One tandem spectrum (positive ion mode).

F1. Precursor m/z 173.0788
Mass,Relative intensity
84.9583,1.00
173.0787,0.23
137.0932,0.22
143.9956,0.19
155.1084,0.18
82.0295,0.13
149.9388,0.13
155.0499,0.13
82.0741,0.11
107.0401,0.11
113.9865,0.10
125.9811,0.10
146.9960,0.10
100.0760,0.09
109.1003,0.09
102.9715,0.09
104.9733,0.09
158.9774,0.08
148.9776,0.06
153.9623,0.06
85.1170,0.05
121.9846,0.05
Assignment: Likely inorganic or metal-containing ion. This scan alone may not settle the call. Estimated probability 0.78. Observed at 1.1 min.

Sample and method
Organism: Homo sapiens
Acquired on: maXis
Sample: extract: ethanol extraction; material: stool; recent antibiotic use: <6 months
Data set: CMI - UVA Fecal Metabolomics 10.11.2018
Accession: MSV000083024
